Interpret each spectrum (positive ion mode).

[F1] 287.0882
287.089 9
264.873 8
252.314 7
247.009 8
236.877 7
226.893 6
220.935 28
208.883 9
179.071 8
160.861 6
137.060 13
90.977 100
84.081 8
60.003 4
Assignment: Fragments with one fitting formula: 137.060 C8H9O2+, 84.081 C5H10N+. No confident formula. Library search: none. Retention 2.5 min.

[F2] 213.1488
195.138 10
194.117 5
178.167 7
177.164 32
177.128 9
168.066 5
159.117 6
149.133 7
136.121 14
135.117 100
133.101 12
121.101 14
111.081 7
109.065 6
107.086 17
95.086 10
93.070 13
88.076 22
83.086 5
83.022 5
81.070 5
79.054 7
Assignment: C12H21O3+; most likely C12H20O3 as [M+H]+. No structure assigned. Retention 2.6 min.
Candidates for C12H20O3 [M+H]+, with the chance of each: 0.49 cucurbic acid, CCC=CCC1C(O)CCC1CC(=O)O | 0.04 CCC=CCC1CCC(O)C1CC(=O)O | 0.03 CCCCCC12OC(=O)CC1CCC2O | 0.44 none of these
Peak formulas, by exact mass: m/z 195.138 C12H19O2+ loss of H2O | m/z 177.128 C12H17O+ loss of 2 H2O | m/z 159.117 C12H15+ loss of 3 H2O | m/z 149.133 C11H17+ loss of CH2O2 + H2O | m/z 135.117 C10H15+ loss of C2H6O3 | m/z 133.101 C10H13+ loss of C2H8O3 | m/z 121.101 C9H13+ loss of C3H8O3 | m/z 111.081 C7H11O+ loss of C5H10O2 | m/z 109.065 C7H9O+ loss of C5H12O2 | m/z 107.086 C8H11+ loss of C4H10O3 | m/z 95.086 C7H11+ loss of C5H10O3 | m/z 93.070 C7H9+ loss of C5H12O3 | m/z 83.086 C6H11+ loss of C6H10O3 | m/z 81.070 C6H9+ loss of C6H12O3 | m/z 79.054 C6H7+ loss of C6H14O3

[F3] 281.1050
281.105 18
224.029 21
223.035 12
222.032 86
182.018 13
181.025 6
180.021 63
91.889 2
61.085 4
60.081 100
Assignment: C14H18ClN2O2+; most likely C14H18ClN2O2 as [M]+. No structure assigned. Retention 2.7 min.
Candidates for C14H18ClN2O2 [M]+, with the chance of each: 0.07 C[N+](C)(C)C(Cc1c[nH]c2ccc(Cl)cc12)C(=O)O (in silico) | 0.05 C[N+](C)(C)C(Cc1c[nH]c2c(Cl)cccc12)C(=O)O (in silico) | 0.88 none of these
Peak formulas, by exact mass: m/z 281.105 C14H18ClN2O2+ precursor | m/z 222.032 C11H9ClNO2+ loss of C3H9N | m/z 180.021 C9H7ClNO+ loss of C5H11NO | m/z 60.081 C3H10N+

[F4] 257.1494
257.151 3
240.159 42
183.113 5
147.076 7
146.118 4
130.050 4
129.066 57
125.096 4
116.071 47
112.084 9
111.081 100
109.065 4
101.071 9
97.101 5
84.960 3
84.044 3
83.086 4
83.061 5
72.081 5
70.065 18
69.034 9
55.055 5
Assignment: Tentative composition C12H21N2O4+. Class: Carboxylic acids and derivatives. Retention 2.8 min.
Candidates for C12H20N2O4 [M+H]+, with the chance of each: 0.10 N(2)-[(2E)-3-methylhex-2-enoyl]-glutamine, CCCC(C)=CC(=O)NC(CCC(N)=O)C(=O)O | 0.07 5-amino-2-(3-methylidenehexanoylamino)-5-oxopentanoic acid, C=C(CCC)CC(=O)NC(CCC(N)=O)C(=O)O | 0.04 C=CCCCCC(=O)NC(CCC(N)=O)C(=O)O (in silico) | 0.79 none of these
Peak formulas, by exact mass: m/z 257.151 C12H21N2O4+ precursor | m/z 183.113 C9H15N2O2+ loss of C3H6O2 | m/z 147.076 C5H11N2O3+ loss of C7H10O | m/z 146.118 C7H16NO2+ loss of C5H5NO2 | m/z 130.050 C5H8NO3+ loss of C7H13NO | m/z 129.066 C5H9N2O2+ loss of C7H12O2 | m/z 125.096 C8H13O+ loss of C4H8N2O3 | m/z 116.071 C5H10NO2+ loss of C7H11NO2 | m/z 111.081 C7H11O+ loss of C5H10N2O3 | m/z 109.065 C7H9O+ loss of C5H12N2O3 | m/z 101.071 C4H9N2O+ loss of C8H12O3 | m/z 97.101 C7H13+ loss of C5H8N2O4 | m/z 83.086 C6H11+ loss of C6H10N2O4 | m/z 83.061 C4H7N2+ loss of C8H14O4 | m/z 72.081 C4H10N+ loss of C8H11NO4 | m/z 70.065 C4H8N+ loss of C8H13NO4 | m/z 69.034 C4H5O+ loss of C8H16N2O3 | m/z 55.055 C4H7+

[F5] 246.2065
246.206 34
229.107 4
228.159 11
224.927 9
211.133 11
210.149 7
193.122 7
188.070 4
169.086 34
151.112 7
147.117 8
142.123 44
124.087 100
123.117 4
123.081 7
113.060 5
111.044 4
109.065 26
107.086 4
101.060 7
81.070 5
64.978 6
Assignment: Fragments with one fitting formula: 142.123 C8H16NO+, 101.060 C5H9O2+. No confident formula. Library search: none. Retention 2.9 min.

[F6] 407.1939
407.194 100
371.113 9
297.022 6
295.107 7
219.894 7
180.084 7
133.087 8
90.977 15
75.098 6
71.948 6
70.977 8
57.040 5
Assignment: The ion is C22H28N2NaO4+. Another ion of the same compound would help confirm this. Retention 3.0 min.

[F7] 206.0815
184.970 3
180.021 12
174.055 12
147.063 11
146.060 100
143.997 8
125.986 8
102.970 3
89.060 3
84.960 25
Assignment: Reads as calcium adduct ion (CaC5H16N3O3+). Retention 3.1 min.

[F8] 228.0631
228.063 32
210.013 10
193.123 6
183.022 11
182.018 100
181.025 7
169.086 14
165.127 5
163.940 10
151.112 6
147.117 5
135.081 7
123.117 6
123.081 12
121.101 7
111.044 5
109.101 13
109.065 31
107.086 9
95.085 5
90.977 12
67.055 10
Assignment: Fragments with one fitting formula: 135.081 C9H11O+, 109.065 C7H9O+, 67.055 C5H7+. No confident formula. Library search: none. Retention 3.1 min.

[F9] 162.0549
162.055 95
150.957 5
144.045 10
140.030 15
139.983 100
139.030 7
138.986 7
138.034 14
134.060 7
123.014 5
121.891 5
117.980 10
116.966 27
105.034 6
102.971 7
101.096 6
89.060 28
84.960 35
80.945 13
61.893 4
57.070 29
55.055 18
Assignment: Tentative composition C9H8NO2+. May be an in-source fragment. Some main peaks are unassigned, so the spectrum may be mixed. Retention 3.1 min.

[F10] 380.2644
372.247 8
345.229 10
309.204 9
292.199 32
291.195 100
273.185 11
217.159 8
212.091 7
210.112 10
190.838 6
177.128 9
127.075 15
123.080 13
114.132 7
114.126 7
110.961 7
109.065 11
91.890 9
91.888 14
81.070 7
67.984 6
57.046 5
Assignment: C18H38NO7+; most likely C18H34O7 as [M+NH4]+. No structure assigned. Retention 3.1 min.
Peak formulas, by exact mass: m/z 345.229 C18H33O6+ loss of H2O + NH3 | m/z 291.195 C18H27O3+ loss of H11NO4 | m/z 217.159 C15H21O+ loss of C3H17NO6 | m/z 177.128 C12H17O+ | m/z 127.075 C7H11O2+ | m/z 123.080 C8H11O+ | m/z 109.065 C7H9O+ | m/z 81.070 C6H9+

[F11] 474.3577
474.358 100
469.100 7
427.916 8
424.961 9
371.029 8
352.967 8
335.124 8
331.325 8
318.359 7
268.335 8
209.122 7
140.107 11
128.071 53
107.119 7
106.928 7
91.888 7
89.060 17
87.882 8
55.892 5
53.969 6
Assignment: The ion is C29H48NO4+. Retention 3.2 min.

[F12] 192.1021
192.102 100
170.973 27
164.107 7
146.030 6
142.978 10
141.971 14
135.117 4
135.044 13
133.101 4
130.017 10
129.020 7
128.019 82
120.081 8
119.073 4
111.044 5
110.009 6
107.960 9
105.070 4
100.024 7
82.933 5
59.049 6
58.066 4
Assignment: Tentative composition C11H14NO2+. Another ion of the same compound would help confirm this. Some main peaks are unassigned, so the spectrum may be mixed. Retention 3.3 min.

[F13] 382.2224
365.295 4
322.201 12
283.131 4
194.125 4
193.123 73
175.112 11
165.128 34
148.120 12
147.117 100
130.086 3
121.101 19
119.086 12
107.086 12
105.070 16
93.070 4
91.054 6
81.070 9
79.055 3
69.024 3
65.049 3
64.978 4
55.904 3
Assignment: C20H32NO6+; most likely C20H31NO6 as [M+H]+. No structure assigned. Retention 3.3 min.
Peak formulas, by exact mass: m/z 322.201 C18H28NO4+ loss of C2H4O2 | m/z 193.123 C12H17O2+ loss of C8H15NO4 | m/z 175.112 C12H15O+ | m/z 165.128 C11H17O+ | m/z 147.117 C11H15+ | m/z 121.101 C9H13+ | m/z 119.086 C9H11+ | m/z 107.086 C8H11+ | m/z 105.070 C8H9+ | m/z 93.070 C7H9+ | m/z 91.054 C7H7+ | m/z 81.070 C6H9+

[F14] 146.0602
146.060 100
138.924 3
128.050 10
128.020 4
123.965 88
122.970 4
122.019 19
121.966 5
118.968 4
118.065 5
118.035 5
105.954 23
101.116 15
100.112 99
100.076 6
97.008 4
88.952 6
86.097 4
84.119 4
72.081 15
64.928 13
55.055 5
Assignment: The ion is C9H8NO+. May be an in-source fragment. Some main peaks are unassigned, so the spectrum may be mixed. Retention 3.4 min.

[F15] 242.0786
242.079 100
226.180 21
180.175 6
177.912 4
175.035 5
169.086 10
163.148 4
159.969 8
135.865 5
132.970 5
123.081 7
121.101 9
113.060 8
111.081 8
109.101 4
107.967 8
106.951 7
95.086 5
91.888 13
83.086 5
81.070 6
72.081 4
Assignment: The ion is C12H13NNaO3+. Another ion of the same compound would help confirm this. Retention 3.4 min.

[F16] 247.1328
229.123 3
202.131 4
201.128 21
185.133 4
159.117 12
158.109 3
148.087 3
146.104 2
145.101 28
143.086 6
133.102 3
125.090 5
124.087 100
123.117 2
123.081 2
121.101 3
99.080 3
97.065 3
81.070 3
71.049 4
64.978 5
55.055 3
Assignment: The ion is C15H19O3+. Retention 3.6 min.

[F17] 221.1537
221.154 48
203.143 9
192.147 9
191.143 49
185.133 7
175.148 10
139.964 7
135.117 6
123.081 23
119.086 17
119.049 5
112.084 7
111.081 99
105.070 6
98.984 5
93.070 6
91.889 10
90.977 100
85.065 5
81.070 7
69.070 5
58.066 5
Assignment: The ion is C14H21O2+. Retention 3.6 min.
Peak formulas, by exact mass: m/z 221.154 C14H21O2+ precursor | m/z 203.143 C14H19O+ loss of H2O | m/z 191.143 C13H19O+ loss of CH2O | m/z 185.133 C14H17+ loss of 2 H2O | m/z 175.148 C13H19+ loss of CH2O2 | m/z 135.117 C10H15+ loss of C4H6O2 | m/z 123.081 C8H11O+ loss of C6H10O | m/z 119.086 C9H11+ loss of C5H10O2 | m/z 119.049 C8H7O+ loss of C6H14O | m/z 111.081 C7H11O+ loss of C7H10O | m/z 105.070 C8H9+ loss of C6H12O2 | m/z 93.070 C7H9+ loss of C7H12O2 | m/z 85.065 C5H9O+ loss of C9H12O | m/z 81.070 C6H9+ loss of C8H12O2 | m/z 69.070 C5H9+ loss of C9H12O2

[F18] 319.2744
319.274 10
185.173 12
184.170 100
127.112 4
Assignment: Tentatively benzyl-dimethyl-[3-(octanoylamino)propyl]azanium, CCCCCCCC(=O)NCCC[N+](C)(C)Cc1ccccc1 (C20H35N2O, [M]+). Class: Benzene and substituted derivatives. Retention 3.6 min.
Candidates for C20H35N2O [M]+, with the chance of each: 0.57 benzyl-dimethyl-[3-(octanoylamino)propyl]azanium, CCCCCCCC(=O)NCCC[N+](C)(C)Cc1ccccc1 | 0.05 benzyl-dimethyl-[2-(octanoylamino)propyl]azanium, CCCCCCCC(=O)NC(C)C[N+](C)(C)Cc1ccccc1 | 0.38 none of these
Peak formulas, by exact mass: m/z 319.274 C20H35N2O+ precursor | m/z 184.170 C11H22NO+ loss of C9H13N

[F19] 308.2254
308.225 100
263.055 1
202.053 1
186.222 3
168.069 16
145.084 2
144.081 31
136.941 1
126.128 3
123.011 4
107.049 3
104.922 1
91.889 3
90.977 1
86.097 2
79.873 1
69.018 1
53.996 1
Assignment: Tentative composition C15H34NO3S+. Retention 3.8 min.

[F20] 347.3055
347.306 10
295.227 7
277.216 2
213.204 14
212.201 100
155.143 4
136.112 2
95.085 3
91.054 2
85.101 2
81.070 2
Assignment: Tentative composition C22H39N2O+. Retention 4.1 min.
Peak formulas, by exact mass: m/z 347.306 C22H39N2O+ precursor | m/z 212.201 C13H26NO+ loss of C9H13N

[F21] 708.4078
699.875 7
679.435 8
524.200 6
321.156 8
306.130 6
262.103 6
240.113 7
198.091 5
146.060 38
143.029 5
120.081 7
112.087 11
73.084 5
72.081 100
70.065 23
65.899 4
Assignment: Fragments with one fitting formula: 120.081 C8H10N+, 112.087 C5H10N3+, 72.081 C4H10N+, 70.065 C4H8N+. Possible markers: 70.065 (proline immonium). No confident formula. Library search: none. Retention 4.1 min.

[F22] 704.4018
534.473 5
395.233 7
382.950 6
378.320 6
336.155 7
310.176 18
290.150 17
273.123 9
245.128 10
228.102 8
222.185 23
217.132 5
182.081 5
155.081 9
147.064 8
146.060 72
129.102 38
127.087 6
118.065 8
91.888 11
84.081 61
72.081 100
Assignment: Tentative composition C39H54N5O7+. Retention 4.1 min.
Peak formulas, by exact mass: m/z 395.233 C24H31N2O3+ | m/z 336.155 C16H22N3O5+ | m/z 310.176 C15H24N3O4+ | m/z 290.150 C15H20N3O3+ | m/z 273.123 C15H17N2O3+ | m/z 245.128 C14H17N2O2+ | m/z 228.102 C14H14NO2+ | m/z 222.185 C14H24NO+ | m/z 182.081 C9H12NO3+ | m/z 155.081 C7H11N2O2+ | m/z 146.060 C9H8NO+ | m/z 129.102 C6H13N2O+ | m/z 127.087 C6H11N2O+ | m/z 118.065 C8H8N+ | m/z 84.081 C5H10N+ | m/z 72.081 C4H10N+

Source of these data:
Sample origin: Homo sapiens
MS platform: Q Exactive
Method: positive mode, Q Exactive
Clinical group: schizophrenia
Material: stool
Dataset: Schizophrenia and aging study
Keywords: Metabolomics, Stool, LC/MS
